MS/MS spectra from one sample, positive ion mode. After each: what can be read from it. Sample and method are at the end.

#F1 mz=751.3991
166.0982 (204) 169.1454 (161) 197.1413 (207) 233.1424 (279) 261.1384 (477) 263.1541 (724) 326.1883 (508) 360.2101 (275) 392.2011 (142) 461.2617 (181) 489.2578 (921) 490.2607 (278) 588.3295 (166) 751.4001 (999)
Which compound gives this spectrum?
No confident match or formula. Retention time: 3.5 min.

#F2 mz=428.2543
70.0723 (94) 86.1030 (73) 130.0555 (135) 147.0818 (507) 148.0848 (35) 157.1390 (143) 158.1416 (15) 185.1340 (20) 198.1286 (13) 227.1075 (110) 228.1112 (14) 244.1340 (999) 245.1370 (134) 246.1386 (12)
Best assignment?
Ion formula probably C19H34N5O6+. Some main peaks are unassigned, so the spectrum may be mixed. Retention time: 2.5 min.

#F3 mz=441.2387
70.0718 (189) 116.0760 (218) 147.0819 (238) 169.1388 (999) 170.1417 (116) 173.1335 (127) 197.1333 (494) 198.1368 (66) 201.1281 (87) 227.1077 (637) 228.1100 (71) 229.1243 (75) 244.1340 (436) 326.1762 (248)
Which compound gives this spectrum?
Ion formula probably C20H33N4O7+. This spectrum alone may not be enough to confirm it. Confidence 0.63. Retention time: 2.6 min.
Peak assignments: 147.0819 C10H11O+; 173.1335 C13H17+; 197.1333 C15H17+; 201.1281 C14H17O+; 227.1077 C15H15O2+; 229.1243 C15H17O2+; 244.1340 C15H18NO2+

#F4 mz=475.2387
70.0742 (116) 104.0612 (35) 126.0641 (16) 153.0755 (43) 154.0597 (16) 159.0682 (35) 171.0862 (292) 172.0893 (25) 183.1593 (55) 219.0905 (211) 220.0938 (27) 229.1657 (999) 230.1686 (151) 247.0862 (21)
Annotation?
No confident match or formula. Retention time: 3.1 min.

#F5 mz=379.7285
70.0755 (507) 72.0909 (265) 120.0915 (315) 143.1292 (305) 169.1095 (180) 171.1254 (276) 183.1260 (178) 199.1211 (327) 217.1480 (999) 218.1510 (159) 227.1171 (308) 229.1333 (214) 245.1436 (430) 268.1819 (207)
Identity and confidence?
Not annotated. Retention time: 3.5 min.

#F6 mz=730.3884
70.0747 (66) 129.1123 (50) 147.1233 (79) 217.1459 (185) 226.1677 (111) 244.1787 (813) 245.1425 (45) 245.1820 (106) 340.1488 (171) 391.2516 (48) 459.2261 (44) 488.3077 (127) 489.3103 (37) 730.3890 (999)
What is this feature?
Unassigned. Retention time: 3.3 min.

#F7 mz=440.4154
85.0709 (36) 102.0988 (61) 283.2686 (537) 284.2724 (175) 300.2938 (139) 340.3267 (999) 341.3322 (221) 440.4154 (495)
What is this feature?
Ion formula probably C27H54NO3+. This scan alone may not settle the call. Some main peaks are unassigned, so the spectrum may be mixed. Retention time: 5.9 min.

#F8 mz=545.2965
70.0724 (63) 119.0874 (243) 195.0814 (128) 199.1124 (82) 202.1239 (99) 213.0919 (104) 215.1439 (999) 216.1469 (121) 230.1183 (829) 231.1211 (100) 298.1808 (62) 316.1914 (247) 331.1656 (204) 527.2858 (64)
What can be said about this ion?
Ion C23H41N6O9+, likely [M+H]+ of C23H40N6O9; structure open. Likely class: Carboxylic acids and derivatives. This scan alone may not settle the call. Confidence 0.93. Retention time: 2.6 min.
Structure candidates for C23H40N6O9 [M+H]+, most likely first: CC(C)C(NC(=O)C1CCCN1C(=O)C(NC(=O)C(CCC(N)=O)NC(=O)C(N)C(C)O)C(C)O)C(=O)O (in silico) 0.19; other 0.81
Peak assignments: 119.0874 C9H11+; 195.0814 C14H11O+; 199.1124 C14H15O+; 202.1239 C13H16NO+; 213.0919 C14H13O2+; 215.1439 C15H19O+; 230.1183 C14H16NO2+; 298.1808 C19H24NO2+; 316.1914 C19H26NO3+; 527.2858 C23H39N6O8+ (H2O lost)

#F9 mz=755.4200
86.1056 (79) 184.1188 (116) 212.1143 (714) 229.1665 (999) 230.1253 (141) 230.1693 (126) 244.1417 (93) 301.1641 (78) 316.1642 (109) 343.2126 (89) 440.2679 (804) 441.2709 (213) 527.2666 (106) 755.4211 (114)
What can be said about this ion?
Unassigned. Retention time: 3.3 min.

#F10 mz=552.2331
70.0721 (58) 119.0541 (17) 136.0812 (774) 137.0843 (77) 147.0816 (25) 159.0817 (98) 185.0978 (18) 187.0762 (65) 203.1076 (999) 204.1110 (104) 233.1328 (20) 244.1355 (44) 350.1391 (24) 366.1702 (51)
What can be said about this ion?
Ion C24H34N5O10+, likely [M+H]+ of C24H33N5O10; structure open. Likely class: Polypeptides. This scan alone may not settle the call. Confidence 0.89. Retention time: 2.5 min.
Structure candidates for C24H33N5O10 [M+H]+, most likely first: CC(NC(=O)C(N)CC(=O)O)C(=O)NC(Cc1ccc(O)cc1)C(=O)N1CCCC1C(=O)NC(CO)C(=O)O 0.44; other 0.56
Peak assignments: 159.0817 C11H11O+; 187.0762 C12H11O2+; 203.1076 C13H15O2+; 244.1355 C15H18NO2+

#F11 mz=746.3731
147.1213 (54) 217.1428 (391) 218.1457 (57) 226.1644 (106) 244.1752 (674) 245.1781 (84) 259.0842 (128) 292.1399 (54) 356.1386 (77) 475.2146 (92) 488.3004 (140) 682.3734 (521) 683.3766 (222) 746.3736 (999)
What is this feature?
No confident match or formula. Retention time: 3.0 min.

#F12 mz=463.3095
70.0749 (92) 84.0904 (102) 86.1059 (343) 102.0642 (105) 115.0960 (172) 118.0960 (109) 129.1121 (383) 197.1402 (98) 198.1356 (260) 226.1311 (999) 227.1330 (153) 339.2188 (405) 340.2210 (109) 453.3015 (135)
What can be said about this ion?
No confident match or formula. Retention time: 3.4 min.

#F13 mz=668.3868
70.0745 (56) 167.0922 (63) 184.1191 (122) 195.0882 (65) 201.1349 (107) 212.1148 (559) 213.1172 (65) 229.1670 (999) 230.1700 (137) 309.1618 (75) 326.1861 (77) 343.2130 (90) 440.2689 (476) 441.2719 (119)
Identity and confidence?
Unknown. Retention time: 3.3 min.

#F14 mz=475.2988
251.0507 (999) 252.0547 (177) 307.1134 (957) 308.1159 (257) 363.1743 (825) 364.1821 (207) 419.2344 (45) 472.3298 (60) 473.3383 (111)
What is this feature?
Ion C28H44O4P+, likely [M+H]+ of C28H43O4P; structure open. Retention time: 7.8 min.

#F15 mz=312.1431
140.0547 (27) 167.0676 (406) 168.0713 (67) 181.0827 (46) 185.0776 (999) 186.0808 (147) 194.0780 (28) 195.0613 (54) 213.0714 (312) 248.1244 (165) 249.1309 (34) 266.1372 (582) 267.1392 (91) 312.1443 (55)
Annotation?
Tentative formulas, best first: C13H23NNaO6+ (82% of fragment height). Losses from the precursor: CH2O2 to 266.1372, CH2O2 + H2O to 248.1244. Retention time: 5.1 min.

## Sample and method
Species: Staphylococcus aureus
Mass spectrometer: maXis
Preparation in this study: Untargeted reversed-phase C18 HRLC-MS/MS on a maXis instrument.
Sample: method: RP-C18 untargeted LC-MS/MS, maXis; medium: RPMI
Project: UCSD U01 iARM Set01 COM01 RPMI Metabolomics Untargeted RP-C18
Keywords: UCSD U01
Repository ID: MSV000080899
